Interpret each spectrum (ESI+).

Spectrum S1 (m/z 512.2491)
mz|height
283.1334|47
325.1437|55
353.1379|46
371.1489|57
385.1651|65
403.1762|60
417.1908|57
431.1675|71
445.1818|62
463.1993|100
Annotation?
The ion is C25H38NO10+. It comes off at 9.1 min.

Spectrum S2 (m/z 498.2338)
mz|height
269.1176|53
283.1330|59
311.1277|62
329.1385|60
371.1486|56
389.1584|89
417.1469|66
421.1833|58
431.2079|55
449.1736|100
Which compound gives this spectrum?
Tentative composition C24H36NO10+. It comes off at 9.3 min.

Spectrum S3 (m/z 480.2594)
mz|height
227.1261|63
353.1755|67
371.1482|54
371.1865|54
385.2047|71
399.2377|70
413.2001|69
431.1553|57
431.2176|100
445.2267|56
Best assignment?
The ion is C25H38NO8+. This scan alone may not settle the call. It comes off at 9.3 min.

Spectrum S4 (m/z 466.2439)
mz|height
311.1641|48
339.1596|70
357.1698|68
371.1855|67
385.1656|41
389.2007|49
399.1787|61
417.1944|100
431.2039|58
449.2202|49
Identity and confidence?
The ion is C24H36NO8+. This scan alone may not settle the call. It comes off at 9.3 min.

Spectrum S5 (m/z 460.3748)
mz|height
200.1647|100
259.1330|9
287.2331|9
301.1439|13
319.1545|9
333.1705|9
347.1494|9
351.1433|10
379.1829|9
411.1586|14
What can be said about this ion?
No confident formula. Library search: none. It comes off at 9.4 min.

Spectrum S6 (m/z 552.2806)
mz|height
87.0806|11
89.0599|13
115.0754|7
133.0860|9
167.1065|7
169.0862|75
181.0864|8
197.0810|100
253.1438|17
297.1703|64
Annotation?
Tentative composition C28H42NO10+. It comes off at 9.6 min.
Assigned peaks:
297.1703 C16H25O5+
253.1438 C14H21O4+
197.0810 C10H13O4+
181.0864 C10H13O3+
169.0862 C9H13O3+
167.1065 C10H15O2+
133.0860 C6H13O3+
115.0754 C6H11O2+
89.0599 C4H9O2+
87.0806 C5H11O+

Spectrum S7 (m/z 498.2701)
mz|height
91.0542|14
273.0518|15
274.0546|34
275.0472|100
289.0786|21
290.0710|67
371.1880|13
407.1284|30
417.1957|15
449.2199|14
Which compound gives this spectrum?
Tentative composition C25H40NO9+. Some main peaks are unassigned, so the spectrum may be mixed. It comes off at 9.6 min.

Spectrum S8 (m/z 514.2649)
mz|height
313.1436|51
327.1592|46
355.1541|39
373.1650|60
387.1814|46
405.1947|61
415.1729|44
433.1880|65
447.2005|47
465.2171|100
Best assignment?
Tentative composition C25H40NO10+. This scan alone may not settle the call. It comes off at 9.7 min.

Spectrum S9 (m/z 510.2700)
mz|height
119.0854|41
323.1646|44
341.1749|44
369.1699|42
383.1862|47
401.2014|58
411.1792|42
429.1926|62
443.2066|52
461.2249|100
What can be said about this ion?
Ion C26H40NO9+, likely [M+NH4]+ of C26H36O9; structure open. It comes off at 9.7 min.
Assigned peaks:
443.2066 C25H31O7+
429.1926 C24H29O7+
383.1862 C23H27O5+
119.0854 C9H11+

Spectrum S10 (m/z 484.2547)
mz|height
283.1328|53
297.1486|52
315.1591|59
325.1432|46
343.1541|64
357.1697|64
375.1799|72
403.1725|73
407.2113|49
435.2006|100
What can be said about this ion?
Ion C24H38NO9+, likely [M+NH4]+ of C24H34O9; structure open. It comes off at 9.8 min.

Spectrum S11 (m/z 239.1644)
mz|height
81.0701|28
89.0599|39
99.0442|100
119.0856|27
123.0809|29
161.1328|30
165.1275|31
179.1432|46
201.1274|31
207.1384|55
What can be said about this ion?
Ion C14H23O3+, likely [M+H]+ of C14H22O3; structure open. It comes off at 9.9 min.
Assigned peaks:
207.1384 C13H19O2+
179.1432 C12H19O+
165.1275 C11H17O+
161.1328 C12H17+
123.0809 C8H11O+
119.0856 C9H11+
99.0442 C5H7O2+
81.0701 C6H9+

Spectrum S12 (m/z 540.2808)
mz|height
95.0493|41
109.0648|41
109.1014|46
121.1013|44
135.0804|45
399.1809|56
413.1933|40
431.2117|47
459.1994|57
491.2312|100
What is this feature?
Tentative composition C27H42NO10+. It comes off at 9.9 min.
Assigned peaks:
135.0804 C9H11O+
121.1013 C9H13+
109.1014 C8H13+
109.0648 C7H9O+
95.0493 C6H7O+

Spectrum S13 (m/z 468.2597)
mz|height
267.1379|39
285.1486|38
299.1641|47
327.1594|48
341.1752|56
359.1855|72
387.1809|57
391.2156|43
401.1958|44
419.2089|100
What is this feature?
The ion is C24H38NO8+. It comes off at 10.0 min.
Assigned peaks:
401.1958 C23H29O6+
387.1809 C22H27O6+
359.1855 C21H27O5+
341.1752 C21H25O4+

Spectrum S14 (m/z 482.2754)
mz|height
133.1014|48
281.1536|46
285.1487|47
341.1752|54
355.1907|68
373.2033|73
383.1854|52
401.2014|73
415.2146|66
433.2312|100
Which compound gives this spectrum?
Ion C25H40NO8+, likely [M+NH4]+ of C25H36O8; structure open. It comes off at 10.0 min.

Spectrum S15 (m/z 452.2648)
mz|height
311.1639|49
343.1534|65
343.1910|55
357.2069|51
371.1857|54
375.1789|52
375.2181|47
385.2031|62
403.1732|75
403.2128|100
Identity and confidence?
The ion is C24H38NO7+. It comes off at 10.0 min.

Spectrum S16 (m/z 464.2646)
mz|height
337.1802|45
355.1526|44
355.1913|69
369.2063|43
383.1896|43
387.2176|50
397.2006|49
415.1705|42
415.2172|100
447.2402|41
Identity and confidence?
Ion C25H38NO7+, likely [M+NH4]+ of C25H34O7; structure open. It comes off at 10.1 min.
Assigned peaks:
397.2006 C24H29O5+
387.2176 C23H31O5+
369.2063 C23H29O4+
355.1913 C22H27O4+
337.1802 C22H25O3+

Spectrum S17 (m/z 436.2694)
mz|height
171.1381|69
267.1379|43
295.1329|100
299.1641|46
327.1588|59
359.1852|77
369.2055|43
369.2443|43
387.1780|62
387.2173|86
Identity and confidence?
Ion C24H38NO6+, likely [M+NH4]+ of C24H34O6; structure open. It comes off at 10.2 min.
Possible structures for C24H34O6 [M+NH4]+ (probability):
Mexrenoic acid, COC(=O)C1CC2=CC(=O)CCC2(C)C2CCC3(C)C(CCC3(O)CCC(=O)O)C12 0.46
something else 0.54
Assigned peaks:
387.2173 C23H31O5+
369.2055 C23H29O4+
359.1852 C21H27O5+
171.1381 C10H19O2+

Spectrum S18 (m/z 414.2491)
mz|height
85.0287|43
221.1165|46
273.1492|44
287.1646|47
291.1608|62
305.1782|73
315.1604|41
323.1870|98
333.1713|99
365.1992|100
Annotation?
Ion C21H36NO7+, likely [M+NH4]+ of C21H32O7; structure open. It comes off at 10.2 min.
Assigned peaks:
333.1713 C19H25O5+
315.1604 C19H23O4+
287.1646 C18H23O3+
85.0287 C4H5O2+

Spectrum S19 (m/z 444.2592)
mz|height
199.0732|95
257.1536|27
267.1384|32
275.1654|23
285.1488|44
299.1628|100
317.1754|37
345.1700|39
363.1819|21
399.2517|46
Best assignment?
Tentative composition C22H38NO8+. It comes off at 10.4 min.

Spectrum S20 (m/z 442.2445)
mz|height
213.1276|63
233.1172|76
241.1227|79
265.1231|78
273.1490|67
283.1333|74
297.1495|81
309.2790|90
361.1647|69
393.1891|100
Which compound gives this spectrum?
Ion C22H36NO8+, likely [M+NH4]+ of C22H32O8; structure open. It comes off at 10.4 min.
Assigned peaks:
361.1647 C20H25O6+
297.1495 C19H21O3+
241.1227 C16H17O2+
233.1172 C14H17O3+
213.1276 C15H17O+

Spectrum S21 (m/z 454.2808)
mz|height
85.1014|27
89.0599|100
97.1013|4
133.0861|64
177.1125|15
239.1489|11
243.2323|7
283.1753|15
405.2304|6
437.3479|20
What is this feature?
Ion C24H40NO7+, likely [M+NH4]+ of C24H36O7; structure open. It comes off at 10.5 min.
Assigned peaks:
283.1753 C12H27O7+
243.2323 C15H31O2+
239.1489 C10H23O6+
85.1014 C6H13+

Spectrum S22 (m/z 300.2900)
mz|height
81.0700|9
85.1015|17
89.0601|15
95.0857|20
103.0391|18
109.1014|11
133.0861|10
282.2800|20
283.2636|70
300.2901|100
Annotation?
Likely Palmitoylethanolamide, CCCCCCCCCCCCCCCC(=O)NCCO or a close isomer (C18H37NO2, [M+H]+). Likely class: Organonitrogen compounds. It comes off at 10.8 min.
Possible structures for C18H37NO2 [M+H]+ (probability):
Palmitoylethanolamide, CCCCCCCCCCCCCCCC(=O)NCCO 0.74
2-aminoethyl hexadecanoate, CCCCCCCCCCCCCCCC(=O)OCCN 0.04
something else 0.22
Assigned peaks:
300.2901 C18H38NO2+ (precursor)
283.2636 C18H35O2+
282.2800 C18H36NO+
109.1014 C8H13+
95.0857 C7H11+
85.1015 C6H13+
81.0700 C6H9+

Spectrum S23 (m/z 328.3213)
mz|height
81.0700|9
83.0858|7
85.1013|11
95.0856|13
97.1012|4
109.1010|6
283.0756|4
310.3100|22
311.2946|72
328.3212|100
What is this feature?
Likely NAE 18:0, CCCCCCCCCCCCCCCCCC(=O)NCCO or a close isomer (C20H41NO2, [M+H]+). Likely class: Organonitrogen compounds. It comes off at 11.2 min.
Possible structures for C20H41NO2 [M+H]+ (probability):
NAE 18:0, CCCCCCCCCCCCCCCCCC(=O)NCCO 0.82
something else 0.18
Assigned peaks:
328.3212 C20H42NO2+ (precursor)
311.2946 C20H39O2+
310.3100 C20H40NO+
109.1010 C8H13+
97.1012 C7H13+
95.0856 C7H11+
85.1013 C6H13+
83.0858 C6H11+
81.0700 C6H9+

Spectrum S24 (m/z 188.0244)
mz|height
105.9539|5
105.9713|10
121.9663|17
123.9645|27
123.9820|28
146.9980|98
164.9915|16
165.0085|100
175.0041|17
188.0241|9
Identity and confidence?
Likely iron adduct ion: FeC5H12N2O2+. It comes off at 12.2 min.

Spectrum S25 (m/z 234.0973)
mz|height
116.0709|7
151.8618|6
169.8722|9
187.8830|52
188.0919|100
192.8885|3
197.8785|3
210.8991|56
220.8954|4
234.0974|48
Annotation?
Ion C9H16NO6+, likely [M+H]+ of C9H15NO6; structure open. It comes off at 12.3 min.

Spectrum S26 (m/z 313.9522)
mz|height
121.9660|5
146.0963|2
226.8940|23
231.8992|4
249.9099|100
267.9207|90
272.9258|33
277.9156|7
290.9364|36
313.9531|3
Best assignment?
Likely inorganic or metal-containing ion. It comes off at 12.3 min.

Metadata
Source given for the study: Ocean Environmental Samples
Instrument: Q Exactive
Sample metadata: method: Q Exactive LC-MS
Dataset: 220420 PlumesBlooms EnvMetabOrbi
Tags: Ocean
